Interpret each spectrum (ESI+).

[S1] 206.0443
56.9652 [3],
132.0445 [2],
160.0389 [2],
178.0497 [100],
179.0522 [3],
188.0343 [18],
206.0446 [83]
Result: Tentatively xanthurenic acid, O=C(O)c1cc(O)c2cccc(O)c2n1 or a related isomer (C10H7NO4, [M+H]+). Class: Quinolines and derivatives. Confidence 0.53. Retention 125 s.
Peaks:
- 178.0497 C9H8NO3+ (CO lost)
- 188.0343 C10H6NO3+ (H2O lost)
- 206.0446 C10H8NO4+ precursor
Ranked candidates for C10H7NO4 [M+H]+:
- xanthurenic acid, O=C(O)c1cc(O)c2cccc(O)c2n1 (38%)
- not listed (62%)

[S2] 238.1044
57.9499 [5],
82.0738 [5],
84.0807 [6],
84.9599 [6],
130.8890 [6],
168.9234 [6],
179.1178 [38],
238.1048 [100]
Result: Tentative composition C10H17NNaO4+. Another ion of the same compound would help confirm this. Retention 104 s.

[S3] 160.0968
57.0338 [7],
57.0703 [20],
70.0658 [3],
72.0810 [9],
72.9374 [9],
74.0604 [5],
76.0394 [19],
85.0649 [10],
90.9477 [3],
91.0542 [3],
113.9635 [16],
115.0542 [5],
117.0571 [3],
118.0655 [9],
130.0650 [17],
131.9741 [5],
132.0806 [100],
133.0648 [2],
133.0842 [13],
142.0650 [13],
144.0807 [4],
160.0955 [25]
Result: Tentative composition C7H14NO3+. Retention 61 s.

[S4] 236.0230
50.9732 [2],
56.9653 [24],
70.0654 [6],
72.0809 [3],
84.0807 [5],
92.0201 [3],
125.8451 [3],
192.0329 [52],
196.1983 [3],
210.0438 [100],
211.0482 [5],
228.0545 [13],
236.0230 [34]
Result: Probably not a sample metabolite as such: calcium adduct ion, CaC9H10NO4+. Confidence 0.58. Retention 90 s.

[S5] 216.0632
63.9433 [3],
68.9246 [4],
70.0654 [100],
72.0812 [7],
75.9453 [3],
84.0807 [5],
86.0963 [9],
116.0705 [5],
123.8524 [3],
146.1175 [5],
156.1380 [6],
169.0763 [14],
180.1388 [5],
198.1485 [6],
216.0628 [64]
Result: Tentative composition C10H11NNaO3+. Another ion of the same compound would help confirm this. Confidence 0.86. Retention 125 s.
Peaks:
- 70.0654 C4H8N+
- 216.0628 C10H11NNaO3+ precursor

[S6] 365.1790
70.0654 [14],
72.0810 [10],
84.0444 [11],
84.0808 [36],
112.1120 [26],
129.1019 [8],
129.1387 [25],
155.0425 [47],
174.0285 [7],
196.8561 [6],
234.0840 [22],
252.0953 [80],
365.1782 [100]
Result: Fragments with one fitting formula: 129.1387 C7H17N2+, 129.1019 C6H13N2O+, 112.1120 C7H14N+, 84.0808 C5H10N+, 84.0444 C4H6NO+, 72.0810 C4H10N+, 70.0654 C4H8N+. Commonly read as 84.0808 (lysine or pipecolate immonium), 70.0654 (proline immonium), though other structures fit. No confident formula. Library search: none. Retention 61 s.

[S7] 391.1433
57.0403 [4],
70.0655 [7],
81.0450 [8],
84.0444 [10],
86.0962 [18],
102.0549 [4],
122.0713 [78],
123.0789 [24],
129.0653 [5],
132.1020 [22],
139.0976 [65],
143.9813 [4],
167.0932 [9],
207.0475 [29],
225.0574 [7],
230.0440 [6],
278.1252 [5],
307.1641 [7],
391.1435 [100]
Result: Fragments with one fitting formula: 139.0976 C6H11N4+, 132.1020 C6H14NO2+, 129.0653 C5H9N2O2+, 122.0713 C6H8N3+, 102.0549 C4H8NO2+, 86.0962 C5H12N+, 84.0444 C4H6NO+, 81.0450 C4H5N2+, 70.0655 C4H8N+. Commonly read as 86.0962 (leucine or isoleucine immonium), though other structures fit. Candidate ion formulas, none certain: C18H23N4O4S+ (94% of fragment height). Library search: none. Retention 72 s.

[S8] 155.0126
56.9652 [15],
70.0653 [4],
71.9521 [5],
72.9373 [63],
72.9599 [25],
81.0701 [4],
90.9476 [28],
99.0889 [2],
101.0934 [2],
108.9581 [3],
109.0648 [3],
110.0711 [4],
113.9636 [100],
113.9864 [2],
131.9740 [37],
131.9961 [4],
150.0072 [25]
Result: Likely inorganic or metal-containing ion. Confidence 0.80. Retention 92 s.

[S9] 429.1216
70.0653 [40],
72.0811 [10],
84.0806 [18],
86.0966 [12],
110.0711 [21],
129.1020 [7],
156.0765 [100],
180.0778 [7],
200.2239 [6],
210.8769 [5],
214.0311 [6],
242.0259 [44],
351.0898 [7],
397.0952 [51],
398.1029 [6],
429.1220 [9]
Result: Neutral losses: CH4O to 397.0952. Fragments with one fitting formula: 156.0765 C6H10N3O2+, 129.1020 C6H13N2O+, 110.0711 C5H8N3+, 86.0966 C5H12N+, 84.0806 C5H10N+, 72.0811 C4H10N+, 70.0653 C4H8N+. Commonly read as 110.0711 (histidine immonium), 84.0806 (lysine or pipecolate immonium), 70.0653 (proline immonium), though other structures fit. Candidate ion formulas, none certain: C20H21N4O5S+ (92% of fragment height). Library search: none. Retention 120 s.

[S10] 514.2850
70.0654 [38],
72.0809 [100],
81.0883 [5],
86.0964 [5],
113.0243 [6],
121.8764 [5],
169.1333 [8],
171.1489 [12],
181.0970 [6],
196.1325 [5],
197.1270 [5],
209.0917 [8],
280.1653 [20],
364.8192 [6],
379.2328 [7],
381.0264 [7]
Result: Likely formula C23H39N5O8 ([M+H]+, ion C23H40N5O8+). A better scan would help confirm this. Confidence 0.83. Retention 116 s.
Peaks:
- 70.0654 C4H8N+
- 72.0809 C4H10N+
- 86.0964 C5H12N+
- 169.1333 C9H17N2O+
- 171.1489 C9H19N2O+
- 181.0970 C9H13N2O2+
- 196.1325 C11H18NO2+
- 209.0917 C10H13N2O3+
- 280.1653 C14H22N3O3+

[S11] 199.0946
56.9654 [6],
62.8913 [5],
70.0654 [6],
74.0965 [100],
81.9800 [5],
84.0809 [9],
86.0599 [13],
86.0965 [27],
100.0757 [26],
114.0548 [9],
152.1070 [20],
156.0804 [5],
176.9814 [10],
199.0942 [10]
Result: Fragments with one fitting formula: 70.0654 C4H8N+. No confident formula. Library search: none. Retention 65 s.

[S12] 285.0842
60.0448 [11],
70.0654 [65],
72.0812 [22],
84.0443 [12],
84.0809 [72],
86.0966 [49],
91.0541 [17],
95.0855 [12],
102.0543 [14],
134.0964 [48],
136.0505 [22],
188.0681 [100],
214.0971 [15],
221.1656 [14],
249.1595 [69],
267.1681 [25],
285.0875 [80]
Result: Fragments with one fitting formula: 134.0964 C9H12N+, 102.0543 C4H8NO2+, 95.0855 C7H11+, 91.0541 C7H7+, 86.0966 C5H12N+, 84.0809 C5H10N+, 84.0443 C4H6NO+, 72.0812 C4H10N+, 70.0654 C4H8N+, 60.0448 C2H6NO+. Commonly read as 91.0541 (benzyl or tropylium), 86.0966 (leucine or isoleucine immonium), 84.0809 (lysine or pipecolate immonium), though other structures fit. No confident formula. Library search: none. Retention 127 s.

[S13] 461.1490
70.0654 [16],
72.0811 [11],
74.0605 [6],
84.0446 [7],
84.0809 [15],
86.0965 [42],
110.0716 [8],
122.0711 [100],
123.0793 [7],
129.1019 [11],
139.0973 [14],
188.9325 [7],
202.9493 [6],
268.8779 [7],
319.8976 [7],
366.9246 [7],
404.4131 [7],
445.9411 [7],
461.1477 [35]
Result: Fragments with one fitting formula: 139.0973 C6H11N4+, 129.1019 C6H13N2O+, 122.0711 C6H8N3+, 86.0965 C5H12N+, 84.0809 C5H10N+, 84.0446 C4H6NO+, 74.0605 C3H8NO+, 72.0811 C4H10N+, 70.0654 C4H8N+. Commonly read as 86.0965 (leucine or isoleucine immonium), 84.0809 (lysine or pipecolate immonium), 70.0654 (proline immonium), though other structures fit. No confident formula. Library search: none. Retention 129 s.

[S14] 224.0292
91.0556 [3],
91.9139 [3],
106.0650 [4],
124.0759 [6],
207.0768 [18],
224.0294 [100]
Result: No confident formula. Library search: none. Retention 92 s.

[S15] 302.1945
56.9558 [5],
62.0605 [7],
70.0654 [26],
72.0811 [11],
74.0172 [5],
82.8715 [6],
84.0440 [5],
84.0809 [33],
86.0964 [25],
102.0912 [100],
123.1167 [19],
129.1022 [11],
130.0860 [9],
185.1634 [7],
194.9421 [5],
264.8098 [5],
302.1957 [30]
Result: Fragments with one fitting formula: 130.0860 C6H12NO2+, 129.1022 C6H13N2O+, 123.1167 C9H15+, 102.0912 C5H12NO+, 86.0964 C5H12N+, 84.0809 C5H10N+, 72.0811 C4H10N+, 70.0654 C4H8N+, 62.0605 C2H8NO+. Commonly read as 86.0964 (leucine or isoleucine immonium), 84.0809 (lysine or pipecolate immonium), 70.0654 (proline immonium), though other structures fit. Candidate ion formulas, none certain: C15H28NO5+ (71% of fragment height). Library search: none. Retention 45 s.

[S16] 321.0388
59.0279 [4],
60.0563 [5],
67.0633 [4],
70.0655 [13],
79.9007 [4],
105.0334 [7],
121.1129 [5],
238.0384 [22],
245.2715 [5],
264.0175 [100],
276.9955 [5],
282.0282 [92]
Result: Fragments with one fitting formula: 70.0655 C4H8N+. Candidate ion formulas, none certain: C10H13N2O8S+ (72% of fragment height). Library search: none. Retention 99 s.

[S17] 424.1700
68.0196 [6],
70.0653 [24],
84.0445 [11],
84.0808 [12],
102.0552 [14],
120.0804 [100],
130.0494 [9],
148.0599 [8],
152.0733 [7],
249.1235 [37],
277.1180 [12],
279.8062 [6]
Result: Tentatively Phe-Glu-Glu, NC(Cc1ccccc1)C(=O)NC(CCC(=O)O)C(=O)NC(CCC(=O)O)C(=O)O or a related isomer (C19H25N3O8, [M+H]+). Confidence 0.52. Retention 58 s.
Peaks:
- 70.0653 C4H8N+
- 84.0445 C4H6NO+
- 84.0808 C5H10N+
- 102.0552 C4H8NO2+
- 120.0804 C8H10N+
- 130.0494 C5H8NO3+
- 148.0599 C5H10NO4+
- 249.1235 C13H17N2O3+
- 277.1180 C14H17N2O4+
Ranked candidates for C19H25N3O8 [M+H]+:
- Phe-Glu-Glu, NC(Cc1ccccc1)C(=O)NC(CCC(=O)O)C(=O)NC(CCC(=O)O)C(=O)O (35%)
- not listed (65%)

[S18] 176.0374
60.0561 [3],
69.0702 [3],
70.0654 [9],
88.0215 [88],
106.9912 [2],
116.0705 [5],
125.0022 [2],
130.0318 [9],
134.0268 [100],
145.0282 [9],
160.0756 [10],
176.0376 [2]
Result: Likely CC(=O)N1CSCC1C(=O)O (C6H9NO3S, [M+H]+). Class: Carboxylic acids and derivatives. Confidence 0.77. Retention 119 s.
Peaks:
- 70.0654 C4H8N+
- 88.0215 C3H6NS+ (C3H4O3 lost)
- 116.0705 C5H10NO2+ (COS lost)
- 130.0318 C5H8NOS+ (CH2O2 lost)
- 134.0268 C4H8NO2S+ (C2H2O lost)
- 176.0376 C6H10NO3S+ precursor
Ranked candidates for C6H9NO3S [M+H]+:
- CC(=O)N1CSCC1C(=O)O (77%)
- not listed (23%)

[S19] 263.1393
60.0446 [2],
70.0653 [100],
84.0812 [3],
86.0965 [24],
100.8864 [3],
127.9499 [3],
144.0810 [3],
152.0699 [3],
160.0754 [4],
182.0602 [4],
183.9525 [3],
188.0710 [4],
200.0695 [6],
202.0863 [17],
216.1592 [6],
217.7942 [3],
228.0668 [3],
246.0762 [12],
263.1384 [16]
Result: Likely formula C14H18N2O3 ([M+H]+, ion C14H19N2O3+). Confidence 0.74. Retention 75 s.
Peaks:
- 70.0653 C4H8N+
- 86.0965 C5H12N+
- 182.0602 C12H8NO+ (C2H11NO2 lost)
- 200.0695 C12H10NO2+ (C2H9NO lost)
- 202.0863 C12H12NO2+ (C2H7NO lost)
- 263.1384 C14H19N2O3+ precursor

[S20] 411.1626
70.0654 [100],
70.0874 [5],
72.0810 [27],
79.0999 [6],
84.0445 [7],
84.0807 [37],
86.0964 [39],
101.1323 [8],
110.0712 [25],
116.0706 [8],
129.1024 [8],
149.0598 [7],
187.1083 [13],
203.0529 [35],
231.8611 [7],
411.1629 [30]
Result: Fragments with one fitting formula: 129.1024 C6H13N2O+, 116.0706 C5H10NO2+, 110.0712 C5H8N3+, 101.1323 C7H17+, 86.0964 C5H12N+, 84.0807 C5H10N+, 84.0445 C4H6NO+, 72.0810 C4H10N+, 70.0654 C4H8N+. Commonly read as 110.0712 (histidine immonium), 86.0964 (leucine or isoleucine immonium), 84.0807 (lysine or pipecolate immonium), though other structures fit. No confident formula. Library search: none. Retention 140 s.

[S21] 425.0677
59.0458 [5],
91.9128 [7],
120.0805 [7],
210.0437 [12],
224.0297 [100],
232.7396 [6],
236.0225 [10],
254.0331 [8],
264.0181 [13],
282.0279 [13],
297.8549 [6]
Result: Candidate ion formulas, none certain: C14H21N2O9S2+ (75% of fragment height). Top candidate: [M+H]+ of C14H20N2O9S2. Assuming C14H21N2O9S2+: assigned ions: 282.0279 C8H12NO8S+, 264.0181 C8H10NO7S+, 254.0331 C7H12NO7S+, 236.0225 C7H10NO6S+, 210.0437 C6H12NO5S+, 120.0805 C8H10N+. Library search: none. Retention 94 s.

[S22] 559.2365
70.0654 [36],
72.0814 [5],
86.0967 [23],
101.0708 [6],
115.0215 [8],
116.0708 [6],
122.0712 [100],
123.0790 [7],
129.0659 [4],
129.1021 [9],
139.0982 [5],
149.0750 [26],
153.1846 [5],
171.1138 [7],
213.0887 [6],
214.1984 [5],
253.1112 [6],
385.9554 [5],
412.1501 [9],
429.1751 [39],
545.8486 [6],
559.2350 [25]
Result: Fragments with one fitting formula: 129.1021 C6H13N2O+, 122.0712 C6H8N3+, 116.0708 C5H10NO2+, 101.0708 C4H9N2O+, 86.0967 C5H12N+, 72.0814 C4H10N+, 70.0654 C4H8N+. Commonly read as 86.0967 (leucine or isoleucine immonium), 70.0654 (proline immonium), though other structures fit. No confident formula. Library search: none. Retention 140 s.

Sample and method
Species: Mus musculus
Acquired on: Q Exactive
Run details: extract: methanol-water (1:1); method: C18 reverse phase, positive mode, Q Exactive; strain: C57BL/6N; latitude and longitude as deposited: 42.06 N, 87.67 W; material: stool; time: necropsy; sleep: sleep deprivation; treatment: MV
Dataset: ONR Primary - Stool
Tags: sleep, GNPS, ONR, Stool, Metabolomics
Accession: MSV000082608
